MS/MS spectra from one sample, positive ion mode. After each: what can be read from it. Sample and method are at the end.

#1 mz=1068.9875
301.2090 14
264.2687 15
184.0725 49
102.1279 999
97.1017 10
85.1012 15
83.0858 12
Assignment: Ion formula probably C69H130NO6+. Confidence 0.68. Retention time: 17.4 min. Collision energy 25.

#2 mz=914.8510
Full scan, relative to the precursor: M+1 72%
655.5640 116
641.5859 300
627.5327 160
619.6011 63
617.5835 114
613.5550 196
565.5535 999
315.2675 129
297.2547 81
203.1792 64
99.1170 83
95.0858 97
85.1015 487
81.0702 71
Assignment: Ion formula C59H112NO5+; adduct and structure open. Retention time: 17.4 min. Collision energy 25.

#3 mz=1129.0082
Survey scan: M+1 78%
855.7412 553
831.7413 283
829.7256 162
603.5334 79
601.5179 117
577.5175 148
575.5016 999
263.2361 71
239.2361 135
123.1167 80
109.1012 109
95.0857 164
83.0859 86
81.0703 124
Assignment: Fragments with one fitting formula: 123.1167 C9H15+, 109.1012 C8H13+, 95.0857 C7H11+, 83.0859 C6H11+, 81.0703 C6H9+. No confident formula. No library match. Retention time: 17.4 min. Collision energy 25.

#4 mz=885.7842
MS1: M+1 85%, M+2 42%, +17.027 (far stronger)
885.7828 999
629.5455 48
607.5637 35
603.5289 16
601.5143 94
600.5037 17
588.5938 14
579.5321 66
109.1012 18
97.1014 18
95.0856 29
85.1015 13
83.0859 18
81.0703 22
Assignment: Fragments with one fitting formula: 109.1012 C8H13+, 97.1014 C7H13+, 95.0856 C7H11+, 85.1015 C6H13+, 83.0859 C6H11+, 81.0703 C6H9+. No confident formula. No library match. Retention time: 17.4 min. Collision energy 25.

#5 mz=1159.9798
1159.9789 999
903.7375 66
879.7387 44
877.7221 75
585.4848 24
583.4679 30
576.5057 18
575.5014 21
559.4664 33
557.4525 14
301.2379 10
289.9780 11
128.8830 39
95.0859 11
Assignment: Ion formula C73H132NaO8+; adduct and structure open. This ion alone may not settle the call. Retention time: 17.4 min. Collision energy 25.

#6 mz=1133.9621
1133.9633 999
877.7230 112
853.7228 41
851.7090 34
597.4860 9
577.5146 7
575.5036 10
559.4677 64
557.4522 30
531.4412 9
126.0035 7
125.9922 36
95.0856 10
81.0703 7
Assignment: Fragments with one fitting formula: 95.0856 C7H11+, 81.0703 C6H9+. No confident formula. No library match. Retention time: 17.4 min. Collision energy 25.

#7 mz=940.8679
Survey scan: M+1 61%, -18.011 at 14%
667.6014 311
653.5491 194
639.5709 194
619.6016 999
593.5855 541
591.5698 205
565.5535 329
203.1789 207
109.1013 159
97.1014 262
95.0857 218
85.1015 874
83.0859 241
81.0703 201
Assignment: Ion formula probably C61H114NO5+. Retention time: 17.4 min. Collision energy 25.
Assigned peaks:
  667.6014 C45H79O3+
  639.5709 C43H75O3+
  619.6016 C41H79O3+
  593.5855 C39H77O3+
  591.5698 C39H75O3+
  109.1013 C8H13+
  97.1014 C7H13+
  95.0857 C7H11+
  85.1015 C6H13+
  83.0859 C6H11+
  81.0703 C6H9+

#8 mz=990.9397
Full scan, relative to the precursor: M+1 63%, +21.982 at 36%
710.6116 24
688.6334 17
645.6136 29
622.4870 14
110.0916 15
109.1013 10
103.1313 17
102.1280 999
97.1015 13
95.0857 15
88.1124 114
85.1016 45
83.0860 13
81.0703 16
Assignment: Ion formula probably C63H124NO6+. The call may need more than this one scan. Confidence 0.81. Retention time: 17.4 min. Collision energy 25.
Assigned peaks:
  85.1016 C6H13+

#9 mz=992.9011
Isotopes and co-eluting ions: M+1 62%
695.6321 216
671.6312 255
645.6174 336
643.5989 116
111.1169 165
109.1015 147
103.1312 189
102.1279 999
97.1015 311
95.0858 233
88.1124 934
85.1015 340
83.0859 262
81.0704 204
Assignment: Ion formula probably C65H118NO5+. This ion alone may not settle the call. Confidence 0.54. Retention time: 17.5 min. Collision energy 25.
Assigned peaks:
  695.6321 C47H83O3+
  645.6174 C43H81O3+
  111.1169 C8H15+
  109.1015 C8H13+
  102.1279 C6H16N+
  97.1015 C7H13+
  95.0858 C7H11+
  88.1124 C5H14N+
  85.1015 C6H13+
  83.0859 C6H11+
  81.0704 C6H9+

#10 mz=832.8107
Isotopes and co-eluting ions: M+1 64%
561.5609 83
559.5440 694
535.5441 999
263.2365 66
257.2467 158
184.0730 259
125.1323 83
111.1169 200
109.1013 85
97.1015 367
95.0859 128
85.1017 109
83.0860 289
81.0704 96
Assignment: Ion C54H106NO4+, likely [M+NH4]+ of C54H102O4; structure open. Confidence 0.75. Retention time: 17.5 min. Collision energy 25.
Assigned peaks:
  561.5609 C38H73O2+
  559.5440 C38H71O2+
  535.5441 C36H71O2+
  263.2365 C18H31O+
  184.0730 C9H12O4+•
  125.1323 C9H17+
  111.1169 C8H15+
  109.1013 C8H13+
  97.1015 C7H13+
  95.0859 C7H11+
  85.1017 C6H13+
  83.0860 C6H11+
  81.0704 C6H9+

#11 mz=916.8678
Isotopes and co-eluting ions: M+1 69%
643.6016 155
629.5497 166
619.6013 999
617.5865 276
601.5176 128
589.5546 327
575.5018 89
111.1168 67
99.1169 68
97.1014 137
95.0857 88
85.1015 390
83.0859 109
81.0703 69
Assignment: Ion formula probably C59H114NO5+. Retention time: 17.5 min. Collision energy 25.
Assigned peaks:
  643.6016 C43H79O3+
  619.6013 C41H79O3+
  617.5865 C41H77O3+
  589.5546 C39H73O3+
  111.1168 C8H15+
  99.1169 C7H15+
  97.1014 C7H13+
  95.0857 C7H11+
  85.1015 C6H13+
  83.0859 C6H11+
  81.0703 C6H9+

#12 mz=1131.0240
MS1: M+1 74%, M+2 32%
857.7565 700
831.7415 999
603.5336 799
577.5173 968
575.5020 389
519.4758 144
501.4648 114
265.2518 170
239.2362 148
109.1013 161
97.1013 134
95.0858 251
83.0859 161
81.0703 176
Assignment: Ion formula probably C71H136NO8+. Retention time: 17.5 min. Collision energy 25.

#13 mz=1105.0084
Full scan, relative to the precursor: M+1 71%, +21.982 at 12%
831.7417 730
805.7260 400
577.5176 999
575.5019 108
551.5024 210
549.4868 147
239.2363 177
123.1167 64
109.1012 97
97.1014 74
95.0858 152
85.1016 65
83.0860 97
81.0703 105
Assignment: Ion formula C69H134NO8+; adduct and structure open. Retention time: 17.5 min. Collision energy 25.

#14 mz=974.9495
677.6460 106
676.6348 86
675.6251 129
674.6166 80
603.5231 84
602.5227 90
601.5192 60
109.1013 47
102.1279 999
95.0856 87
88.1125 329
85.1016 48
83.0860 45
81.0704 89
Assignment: Fragments with one fitting formula: 102.1279 C6H16N+, 95.0856 C7H11+, 88.1125 C5H14N+, 81.0704 C6H9+. No confident formula. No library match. The spectrum may be mixed. Retention time: 17.5 min. Collision energy 25.

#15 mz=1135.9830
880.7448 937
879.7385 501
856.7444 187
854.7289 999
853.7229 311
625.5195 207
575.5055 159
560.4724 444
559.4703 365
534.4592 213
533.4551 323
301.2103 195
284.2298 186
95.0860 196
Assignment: Ion formula C71H132NaO8+; adduct and structure open. This ion alone may not settle the call. Retention time: 17.6 min. Collision energy 25.

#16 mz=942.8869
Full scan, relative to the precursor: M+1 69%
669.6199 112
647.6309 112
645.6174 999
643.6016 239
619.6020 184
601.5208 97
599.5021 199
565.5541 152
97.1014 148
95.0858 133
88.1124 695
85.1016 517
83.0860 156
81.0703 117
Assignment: Fragments with one fitting formula: 97.1014 C7H13+, 95.0858 C7H11+, 88.1124 C5H14N+, 85.1016 C6H13+, 83.0860 C6H11+, 81.0703 C6H9+. No confident formula. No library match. Retention time: 17.6 min. Collision energy 25.

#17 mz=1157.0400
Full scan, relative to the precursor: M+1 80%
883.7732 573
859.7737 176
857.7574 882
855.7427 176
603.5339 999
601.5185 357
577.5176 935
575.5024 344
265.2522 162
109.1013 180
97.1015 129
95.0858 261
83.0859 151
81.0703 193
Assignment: Ion C73H138NO8+, likely [M+NH4]+ of C73H134O8; structure open. Class: Glycerolipids. Confidence 0.80. Retention time: 17.6 min. Collision energy 25.
Assigned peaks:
  883.7732 C57H103O6+
  859.7737 C55H103O6+
  857.7574 C55H101O6+
  855.7427 C55H99O6+
  265.2522 C18H33O+
  109.1013 C8H13+
  97.1015 C7H13+
  95.0858 C7H11+
  83.0859 C6H11+
  81.0703 C6H9+

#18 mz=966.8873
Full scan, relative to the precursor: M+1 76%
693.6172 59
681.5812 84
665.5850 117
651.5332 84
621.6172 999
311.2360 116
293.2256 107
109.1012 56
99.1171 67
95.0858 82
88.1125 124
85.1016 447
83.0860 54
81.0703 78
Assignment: Ion formula probably C63H116NO5+. Confidence 0.50. Retention time: 17.6 min. Collision energy 25.
Assigned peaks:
  693.6172 C47H81O3+
  681.5812 C45H77O4+
  665.5850 C45H77O3+
  621.6172 C41H81O3+
  293.2256 C22H29+
  109.1012 C8H13+
  99.1171 C7H15+
  95.0858 C7H11+
  85.1016 C6H13+
  83.0860 C6H11+
  81.0703 C6H9+

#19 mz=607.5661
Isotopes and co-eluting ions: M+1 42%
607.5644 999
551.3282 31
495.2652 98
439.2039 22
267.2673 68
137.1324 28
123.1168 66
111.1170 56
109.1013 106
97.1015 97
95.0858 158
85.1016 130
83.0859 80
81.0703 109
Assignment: Ion formula probably C39H75O4+. Retention time: 17.6 min. Collision energy 25.
Assigned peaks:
  607.5644 C39H75O4+ precursor
  137.1324 C10H17+
  123.1168 C9H15+
  111.1170 C8H15+
  109.1013 C8H13+
  97.1015 C7H13+
  95.0858 C7H11+
  85.1016 C6H13+
  83.0859 C6H11+
  81.0703 C6H9+

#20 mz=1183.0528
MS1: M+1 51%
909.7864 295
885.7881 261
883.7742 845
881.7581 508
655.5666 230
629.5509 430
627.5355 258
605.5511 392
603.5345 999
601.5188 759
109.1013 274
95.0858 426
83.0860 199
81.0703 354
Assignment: Ion formula probably C75H138NO8+. What was isolated is the M+2 isotope of that ion. Retention time: 17.6 min. Collision energy 25.

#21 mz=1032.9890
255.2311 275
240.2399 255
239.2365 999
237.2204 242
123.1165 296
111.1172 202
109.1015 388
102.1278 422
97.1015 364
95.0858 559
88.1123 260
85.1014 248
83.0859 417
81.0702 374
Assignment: Ion formula probably C66H130NO6+. A better scan would help confirm this. Confidence 0.70. Retention time: 17.6 min. Collision energy 25.
Assigned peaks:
  239.2365 C16H31O+
  123.1165 C9H15+
  111.1172 C8H15+
  109.1015 C8H13+
  97.1015 C7H13+
  95.0858 C7H11+
  85.1014 C6H13+
  83.0859 C6H11+
  81.0702 C6H9+

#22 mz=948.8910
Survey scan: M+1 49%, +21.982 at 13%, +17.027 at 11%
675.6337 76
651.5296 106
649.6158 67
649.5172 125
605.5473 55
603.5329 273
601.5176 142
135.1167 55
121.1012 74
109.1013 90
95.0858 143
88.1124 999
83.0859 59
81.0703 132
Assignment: Ion formula probably C60H118NO6+. Class: Glycerolipids. A better scan would help confirm this. Confidence 0.89. Retention time: 17.7 min. Collision energy 25.
Assigned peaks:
  649.6158 C42H81O4+
  135.1167 C10H15+
  121.1012 C9H13+
  109.1013 C8H13+
  95.0858 C7H11+
  83.0859 C6H11+
  81.0703 C6H9+

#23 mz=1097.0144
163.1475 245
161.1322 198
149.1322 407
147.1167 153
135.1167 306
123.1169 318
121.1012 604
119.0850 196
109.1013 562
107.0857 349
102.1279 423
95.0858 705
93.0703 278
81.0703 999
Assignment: Fragments with one fitting formula: 161.1322 C12H17+, 149.1322 C11H17+, 147.1167 C11H15+, 135.1167 C10H15+, 123.1169 C9H15+, 121.1012 C9H13+, 119.0850 C9H11+, 109.1013 C8H13+, 107.0857 C8H11+, 102.1279 C6H16N+, 95.0858 C7H11+, 93.0703 C7H9+, 81.0703 C6H9+. No confident formula. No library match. Retention time: 17.7 min. Collision energy 25.

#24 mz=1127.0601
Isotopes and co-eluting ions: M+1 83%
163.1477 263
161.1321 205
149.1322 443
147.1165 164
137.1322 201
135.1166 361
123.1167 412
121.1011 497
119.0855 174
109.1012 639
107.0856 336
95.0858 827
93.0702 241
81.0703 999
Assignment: Ion formula probably C80H136NO+. Confidence 0.62. Retention time: 17.7 min. Collision energy 25.
Assigned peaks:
  163.1477 C12H19+
  161.1321 C12H17+
  149.1322 C11H17+
  147.1165 C11H15+
  137.1322 C10H17+
  135.1166 C10H15+
  123.1167 C9H15+
  121.1011 C9H13+
  119.0855 C9H11+
  109.1012 C8H13+
  107.0856 C8H11+
  95.0858 C7H11+
  93.0702 C7H9+
  81.0703 C6H9+
Structure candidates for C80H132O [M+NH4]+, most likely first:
  Dolichol-16, CC(C)=CCCC(C)=CCCC(C)=CCCC(C)=CCCC(C)=CCCC(C)=CCCC(C)=CCCC(C)=CCCC(C)=CCCC(C)=CCCC(C)=CCCC(C)=CCCC(C)=CCCC(C)=CCCC(C)=CCCC(C)CCO (29%)
  not listed (71%)

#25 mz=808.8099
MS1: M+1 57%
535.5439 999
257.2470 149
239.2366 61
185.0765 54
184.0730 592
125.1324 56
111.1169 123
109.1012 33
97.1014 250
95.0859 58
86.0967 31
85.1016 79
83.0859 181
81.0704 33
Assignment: Fragments with one fitting formula: 125.1324 C9H17+, 111.1169 C8H15+, 97.1014 C7H13+, 95.0859 C7H11+, 85.1016 C6H13+, 83.0859 C6H11+. No confident formula. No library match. Retention time: 17.7 min. Collision energy 25.

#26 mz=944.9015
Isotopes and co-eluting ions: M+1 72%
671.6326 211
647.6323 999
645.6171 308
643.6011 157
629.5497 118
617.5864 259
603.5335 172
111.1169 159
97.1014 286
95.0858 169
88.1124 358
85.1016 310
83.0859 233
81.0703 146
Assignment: Ion formula probably C61H118NO5+. Confidence 0.87. Retention time: 17.7 min. Collision energy 25.
Assigned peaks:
  671.6326 C45H83O3+
  647.6323 C43H83O3+
  645.6171 C43H81O3+
  643.6011 C43H79O3+
  617.5864 C41H77O3+
  603.5335 C39H71O4+
  111.1169 C8H15+
  97.1014 C7H13+
  95.0858 C7H11+
  85.1016 C6H13+
  83.0859 C6H11+
  81.0703 C6H9+

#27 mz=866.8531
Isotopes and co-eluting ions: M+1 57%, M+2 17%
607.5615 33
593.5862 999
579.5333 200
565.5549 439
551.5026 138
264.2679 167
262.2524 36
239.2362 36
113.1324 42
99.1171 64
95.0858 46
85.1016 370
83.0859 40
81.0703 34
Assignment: Ion formula probably C55H112NO5+. Retention time: 17.7 min. Collision energy 25.
Assigned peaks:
  593.5862 C39H77O3+
  565.5549 C37H73O3+
  264.2679 C18H34N+
  113.1324 C8H17+
  99.1171 C7H15+
  95.0858 C7H11+
  85.1016 C6H13+
  83.0859 C6H11+

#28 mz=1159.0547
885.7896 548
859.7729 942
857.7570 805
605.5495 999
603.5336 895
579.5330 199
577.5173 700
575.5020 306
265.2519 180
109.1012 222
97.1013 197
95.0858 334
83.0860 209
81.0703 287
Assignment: Ion formula C73H140NO8+; adduct and structure open. Retention time: 17.7 min. Collision energy 25.

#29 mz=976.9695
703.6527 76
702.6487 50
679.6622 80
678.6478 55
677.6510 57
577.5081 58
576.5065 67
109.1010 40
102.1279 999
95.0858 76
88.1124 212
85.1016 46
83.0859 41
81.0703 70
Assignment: Fragments with one fitting formula: 102.1279 C6H16N+, 95.0858 C7H11+, 88.1124 C5H14N+, 81.0703 C6H9+. No confident formula. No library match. The spectrum may be mixed. Retention time: 17.7 min. Collision energy 25.

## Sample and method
Source: Mus musculus
Mass spectrometer: Thermo Q Exactive Plus Orbitrap
Material: liver
Method: positive mode, reversed phase C18
Genotype: wild type
Treatment: 24 h fasting, no NAC
Sample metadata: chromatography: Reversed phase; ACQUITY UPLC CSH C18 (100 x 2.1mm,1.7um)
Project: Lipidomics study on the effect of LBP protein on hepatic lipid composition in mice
